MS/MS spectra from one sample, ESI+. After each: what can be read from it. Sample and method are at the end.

{"id": "S1", "precursor": 396.3317, "masses": [85.1000, 89.0594, 90.0741, 97.1003, 121.1058, 125.0557, 127.1094, 133.0872, 141.1647, 168.1499, 177.1102, 185.1907, 229.2173, 239.1496, 256.1988, 279.1942, 299.1660, 322.3499, 353.7030, 377.2694, 377.2980, 379.3066, 380.3063, 381.3059, 394.2880, 396.3313], "heights": [60, 76, 41, 41, 41, 43, 54, 167, 65, 44, 55, 66, 50, 44, 41, 76, 49, 71, 42, 72, 43, 1000, 196, 42, 48, 102], "ion": ["", "C4H9O2+", "", "C7H13+", "", "", "", "", "C10H21+", "", "", "C12H25O+", "", "C10H23O6+ loss of C10H23N", "", "", "", "", "", "", "", "C20H43O6+ loss of NH3", "", "", "", "C20H46NO6+ precursor"]}
Annotation: Likely formula C20H42O6 ([M+NH4]+, ion C20H46NO6+). This scan alone may not settle the call. Estimated probability 0.92. Eluted at 6.3 min.
Possible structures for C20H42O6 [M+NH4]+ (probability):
  2-[2-[2-[2-(2-decoxyethoxy)ethoxy]ethoxy]ethoxy]ethanol, CCCCCCCCCCOCCOCCOCCOCCOCCO 0.31
  CC(C)CCCCCCCOCCOCCOCCOCCOCCO 0.10
  CCCCCCC(C)CCOCCOCCOCCOCCOCCO 0.05
  CCCCC(C)CCCCOCCOCCOCCOCCOCCO 0.05
  CCCCCCCC(C)COCCOCCOCCOCCOCCO 0.04
  other 0.45

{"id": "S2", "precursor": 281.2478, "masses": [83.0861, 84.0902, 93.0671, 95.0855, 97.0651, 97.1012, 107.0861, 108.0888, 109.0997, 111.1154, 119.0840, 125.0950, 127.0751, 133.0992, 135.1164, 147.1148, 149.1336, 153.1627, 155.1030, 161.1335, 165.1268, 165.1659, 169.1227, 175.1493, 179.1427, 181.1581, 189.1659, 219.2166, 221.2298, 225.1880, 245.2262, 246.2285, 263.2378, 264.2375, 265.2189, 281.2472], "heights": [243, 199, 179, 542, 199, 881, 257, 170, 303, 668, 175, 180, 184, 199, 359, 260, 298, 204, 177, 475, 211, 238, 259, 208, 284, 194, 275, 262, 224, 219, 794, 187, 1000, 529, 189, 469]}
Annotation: Composition C18H33O2+; not identified further. Eluted at 6.4 min.

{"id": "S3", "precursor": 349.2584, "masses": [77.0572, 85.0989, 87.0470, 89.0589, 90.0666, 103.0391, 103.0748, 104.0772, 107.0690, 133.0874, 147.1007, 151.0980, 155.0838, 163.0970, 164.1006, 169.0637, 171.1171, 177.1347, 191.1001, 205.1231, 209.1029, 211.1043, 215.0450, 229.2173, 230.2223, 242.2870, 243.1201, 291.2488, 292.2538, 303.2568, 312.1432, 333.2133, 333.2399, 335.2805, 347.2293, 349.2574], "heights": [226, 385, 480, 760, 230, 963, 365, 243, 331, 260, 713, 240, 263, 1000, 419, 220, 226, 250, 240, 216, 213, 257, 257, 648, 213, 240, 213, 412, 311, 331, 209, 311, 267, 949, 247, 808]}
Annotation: Likely formula C18H36O6 ([M+H]+, ion C18H37O6+). Eluted at 6.3 min.

{"id": "S4", "precursor": 533.3365, "masses": [98.9842, 99.0480, 111.1190, 125.0957, 143.1091, 144.0644, 147.0842, 149.0945, 151.0599, 155.0473, 167.1434, 175.1427, 184.1319, 189.1673, 211.1092, 217.1438, 227.1227, 227.1457, 238.2318, 267.1724, 268.1771, 279.2359, 313.1977, 320.7150, 335.1320, 391.2489, 411.3386, 437.2774, 441.3150, 452.3378, 472.3412, 496.2951, 499.1089, 512.2787, 531.3448, 533.3292], "heights": [776, 87, 91, 149, 99, 89, 105, 86, 106, 738, 95, 105, 93, 155, 1000, 151, 128, 89, 98, 941, 112, 87, 87, 95, 90, 93, 91, 87, 97, 90, 113, 87, 99, 112, 191, 362], "ion": ["H4O4P+", "", "", "C8H13O+", "", "", "", "", "C5H11O5+", "C4H12O4P+", "C11H19O+", "", "", "", "C8H20O4P+", "C11H21O4+", "", "", "", "C12H28O4P+", "", "", "", "", "", "", "", "", "", "", "", "", "", "", "", ""]}
Annotation: Tentative composition C24H55O8P2+. Estimated probability 0.81. Eluted at 6.1 min.

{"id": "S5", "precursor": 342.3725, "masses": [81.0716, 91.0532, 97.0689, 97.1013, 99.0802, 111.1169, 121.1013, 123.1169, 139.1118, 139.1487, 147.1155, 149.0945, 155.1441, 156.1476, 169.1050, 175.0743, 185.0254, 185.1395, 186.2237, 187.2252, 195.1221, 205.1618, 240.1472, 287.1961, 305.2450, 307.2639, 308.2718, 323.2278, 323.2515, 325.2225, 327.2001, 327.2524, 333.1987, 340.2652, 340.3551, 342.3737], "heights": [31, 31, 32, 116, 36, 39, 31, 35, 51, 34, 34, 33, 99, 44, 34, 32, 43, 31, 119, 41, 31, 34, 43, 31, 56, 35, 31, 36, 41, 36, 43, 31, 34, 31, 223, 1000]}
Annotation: By mass alone: 139.1487 C10H19+, 123.1169 C9H15+, 121.1013 C9H13+, 111.1169 C8H15+, 97.1013 C7H13+. Eluted at 6.1 min.

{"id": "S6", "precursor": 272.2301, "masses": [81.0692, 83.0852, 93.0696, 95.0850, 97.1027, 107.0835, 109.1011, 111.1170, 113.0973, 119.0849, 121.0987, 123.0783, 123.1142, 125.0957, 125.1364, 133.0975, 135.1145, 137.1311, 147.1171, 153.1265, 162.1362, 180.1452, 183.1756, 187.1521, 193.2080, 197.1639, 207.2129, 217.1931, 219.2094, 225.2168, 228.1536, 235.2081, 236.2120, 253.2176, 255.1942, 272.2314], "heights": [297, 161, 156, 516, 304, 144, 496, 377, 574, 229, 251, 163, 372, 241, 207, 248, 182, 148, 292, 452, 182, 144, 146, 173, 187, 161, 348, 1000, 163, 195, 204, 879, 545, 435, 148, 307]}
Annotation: No annotation. Eluted at 6.2 min.

{"id": "S7", "precursor": 211.1097, "masses": [97.0650, 98.9849, 105.0698, 109.1018, 116.9989, 125.0605, 135.1184, 137.0577, 137.0949, 141.1231, 155.0486, 156.0458, 157.0831, 169.1205, 170.1276, 175.1473, 184.1076, 193.1496], "heights": [45, 1000, 41, 56, 74, 48, 67, 45, 63, 49, 80, 47, 52, 49, 44, 64, 66, 52], "ion": ["C6H9O+ loss of C2H11O3P", "H4O4P+ loss of C8H16", "C8H9+ loss of H11O4P", "C8H13+ loss of H7O4P", "", "", "", "", "", "", "", "", "", "", "", "", "", ""]}
Annotation: Tentatively Di-n-butyl phosphate, CCCCOP(=O)(O)OCCCC (C8H19O4P, [M+H]+). Likely class: Organic phosphoric acids and derivatives. Estimated probability 0.56. Eluted at 6.1 min.
Possible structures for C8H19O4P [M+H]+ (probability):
  Di-n-butyl phosphate, CCCCOP(=O)(O)OCCCC 0.56
  other 0.44

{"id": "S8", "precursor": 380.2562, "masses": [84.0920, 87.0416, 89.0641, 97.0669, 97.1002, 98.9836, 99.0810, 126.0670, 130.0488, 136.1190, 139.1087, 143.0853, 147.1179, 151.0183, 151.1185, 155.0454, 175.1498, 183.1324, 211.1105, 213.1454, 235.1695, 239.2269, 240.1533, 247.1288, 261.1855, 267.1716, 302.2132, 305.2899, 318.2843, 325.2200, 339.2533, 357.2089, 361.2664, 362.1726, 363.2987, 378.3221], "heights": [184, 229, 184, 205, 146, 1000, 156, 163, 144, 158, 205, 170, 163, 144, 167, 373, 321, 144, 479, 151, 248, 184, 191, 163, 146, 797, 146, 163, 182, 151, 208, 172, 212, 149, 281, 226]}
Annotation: Tentative composition C18H39NO5P+. Eluted at 6.1 min.

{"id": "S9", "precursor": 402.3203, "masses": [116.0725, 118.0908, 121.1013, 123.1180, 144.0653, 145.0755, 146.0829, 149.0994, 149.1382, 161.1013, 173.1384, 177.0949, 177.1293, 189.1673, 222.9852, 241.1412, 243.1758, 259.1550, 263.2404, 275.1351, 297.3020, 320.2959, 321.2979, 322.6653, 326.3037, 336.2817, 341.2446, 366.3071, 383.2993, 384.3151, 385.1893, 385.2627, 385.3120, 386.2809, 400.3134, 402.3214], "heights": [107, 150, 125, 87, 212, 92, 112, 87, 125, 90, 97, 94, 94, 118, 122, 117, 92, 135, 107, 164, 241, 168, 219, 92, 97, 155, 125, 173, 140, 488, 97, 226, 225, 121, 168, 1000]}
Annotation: Tentative composition C22H44NO5+. This scan alone may not settle the call. Eluted at 6.1 min.

{"id": "S10", "precursor": 332.3312, "masses": [83.0845, 89.0606, 91.0544, 92.0575, 97.1023, 99.1167, 107.0752, 109.1031, 120.0862, 127.1116, 129.0510, 133.0867, 134.0955, 136.1119, 137.1154, 141.1600, 151.0966, 177.1122, 183.1460, 195.1239, 201.1129, 205.1562, 207.1313, 212.2424, 229.2195, 240.2692, 241.2750, 271.2300, 291.2453, 306.7229, 312.1608, 314.1772, 314.2788, 315.1923, 330.3126, 332.3314], "heights": [12, 59, 175, 23, 11, 19, 19, 10, 10, 9, 8, 65, 23, 159, 23, 21, 33, 25, 12, 103, 9, 9, 9, 15, 31, 119, 13, 20, 13, 11, 10, 9, 9, 9, 14, 1000], "ion": ["C6H11+", "", "C7H7+", "", "", "C7H15+", "", "", "", "", "", "", "C9H12N+ loss of C14H30", "C9H14N+ loss of C14H28", "", "", "", "", "", "", "", "", "", "", "", "C16H34N+ loss of C7H8", "", "", "", "", "", "", "", "", "", "C23H42N+ precursor"]}
Annotation: Tentatively Benzyl-dimethyl-tetradecylammonium, CCCCCCCCCCCCCC[N+](C)(C)Cc1ccccc1 or a related isomer (C23H42N, [M]+). Estimated probability 0.56. Eluted at 6.3 min.
Possible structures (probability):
  Benzyl-dimethyl-tetradecylammonium, CCCCCCCCCCCCCC[N+](C)(C)Cc1ccccc1 as [M]+ 0.56
  Piptamine(antibiotic), CCCCCCCCCCCCCCCN(C)Cc1ccccc1 as [M+H]+ 0.08
  N-benzylhexadecan-1-amine, CCCCCCCCCCCCCCCCNCc1ccccc1 as [M+H]+ 0.06
  other 0.30

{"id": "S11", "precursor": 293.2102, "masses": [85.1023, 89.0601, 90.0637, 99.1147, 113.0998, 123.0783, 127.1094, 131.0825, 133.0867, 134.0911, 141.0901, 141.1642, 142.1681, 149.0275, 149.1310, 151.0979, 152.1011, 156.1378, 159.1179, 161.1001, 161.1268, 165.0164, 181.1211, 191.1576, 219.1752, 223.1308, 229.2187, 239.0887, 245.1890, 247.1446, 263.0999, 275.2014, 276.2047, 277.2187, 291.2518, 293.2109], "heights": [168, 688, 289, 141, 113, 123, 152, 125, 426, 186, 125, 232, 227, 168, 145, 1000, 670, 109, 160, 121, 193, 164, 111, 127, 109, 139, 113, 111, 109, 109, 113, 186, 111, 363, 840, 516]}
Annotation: Tentative composition C18H29O3+. This scan alone may not settle the call. Some main peaks are unassigned, so the spectrum may be mixed. Eluted at 6.2 min.

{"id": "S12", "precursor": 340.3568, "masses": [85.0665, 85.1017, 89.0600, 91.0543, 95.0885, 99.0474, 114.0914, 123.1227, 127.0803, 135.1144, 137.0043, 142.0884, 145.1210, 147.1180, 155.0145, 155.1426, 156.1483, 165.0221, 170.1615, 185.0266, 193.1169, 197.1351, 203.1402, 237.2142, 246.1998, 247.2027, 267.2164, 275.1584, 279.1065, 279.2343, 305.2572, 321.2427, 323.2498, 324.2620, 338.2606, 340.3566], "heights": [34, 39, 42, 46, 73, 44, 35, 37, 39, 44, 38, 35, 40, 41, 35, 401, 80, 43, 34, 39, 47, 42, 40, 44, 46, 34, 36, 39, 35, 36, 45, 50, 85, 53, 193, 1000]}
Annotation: By mass alone: 91.0543 C7H7+, 89.0600 C4H9O2+, 85.1017 C6H13+. Eluted at 6.2 min.

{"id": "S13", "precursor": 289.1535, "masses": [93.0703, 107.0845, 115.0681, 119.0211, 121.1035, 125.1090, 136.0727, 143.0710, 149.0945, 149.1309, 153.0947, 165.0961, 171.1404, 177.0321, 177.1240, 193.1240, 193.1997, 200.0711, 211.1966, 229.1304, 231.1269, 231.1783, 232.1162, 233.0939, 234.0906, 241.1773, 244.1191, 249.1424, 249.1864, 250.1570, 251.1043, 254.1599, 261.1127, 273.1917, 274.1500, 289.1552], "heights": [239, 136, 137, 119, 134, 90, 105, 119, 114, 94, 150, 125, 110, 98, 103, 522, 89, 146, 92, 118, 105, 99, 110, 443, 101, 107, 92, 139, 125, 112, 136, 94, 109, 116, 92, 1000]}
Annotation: Composition C12H27NaO4P+; not identified further. This ion alone may not settle the call. Eluted at 6.1 min.

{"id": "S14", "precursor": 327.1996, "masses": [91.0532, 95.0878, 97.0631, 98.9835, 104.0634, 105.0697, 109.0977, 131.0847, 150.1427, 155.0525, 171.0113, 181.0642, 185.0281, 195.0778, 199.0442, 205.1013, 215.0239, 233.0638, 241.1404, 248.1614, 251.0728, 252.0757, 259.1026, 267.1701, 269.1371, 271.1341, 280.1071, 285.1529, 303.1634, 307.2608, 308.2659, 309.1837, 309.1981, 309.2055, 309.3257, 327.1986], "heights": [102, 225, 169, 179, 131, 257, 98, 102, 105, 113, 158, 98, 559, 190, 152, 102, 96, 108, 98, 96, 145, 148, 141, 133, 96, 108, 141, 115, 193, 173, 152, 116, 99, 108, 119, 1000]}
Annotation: Tentative composition C18H31O3S+. Eluted at 6.2 min.

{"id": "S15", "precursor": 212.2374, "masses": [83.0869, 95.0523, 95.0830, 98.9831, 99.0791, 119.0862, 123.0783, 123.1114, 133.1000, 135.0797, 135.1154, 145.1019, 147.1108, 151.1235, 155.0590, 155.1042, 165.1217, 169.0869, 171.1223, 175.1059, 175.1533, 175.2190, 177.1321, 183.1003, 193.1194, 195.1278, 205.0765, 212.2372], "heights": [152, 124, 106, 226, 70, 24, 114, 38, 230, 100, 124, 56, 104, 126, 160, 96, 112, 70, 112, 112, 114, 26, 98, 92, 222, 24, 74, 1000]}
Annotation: Tentative composition C14H30N+. Some main peaks are unassigned, so the spectrum may be mixed. Eluted at 6.2 min.

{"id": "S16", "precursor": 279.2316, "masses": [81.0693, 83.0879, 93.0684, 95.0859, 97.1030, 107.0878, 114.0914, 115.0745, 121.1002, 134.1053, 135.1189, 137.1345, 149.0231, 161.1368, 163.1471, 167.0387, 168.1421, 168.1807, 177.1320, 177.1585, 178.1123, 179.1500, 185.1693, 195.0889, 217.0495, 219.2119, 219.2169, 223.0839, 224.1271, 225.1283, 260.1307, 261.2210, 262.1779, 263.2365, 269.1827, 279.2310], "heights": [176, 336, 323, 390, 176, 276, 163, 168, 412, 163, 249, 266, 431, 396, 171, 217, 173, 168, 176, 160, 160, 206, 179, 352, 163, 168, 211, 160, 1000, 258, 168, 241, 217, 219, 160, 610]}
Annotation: Tentative composition C18H31O2+. Some main peaks are unassigned, so the spectrum may be mixed. Eluted at 6.1 min.

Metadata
Listed for the study as a whole: Homo sapiens, environmental samples
Mass spectrometer: maXis
Preparation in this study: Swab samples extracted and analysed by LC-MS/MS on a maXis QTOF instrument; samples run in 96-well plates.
Material: house floor surface
Study: Amazon skin and environmental samples
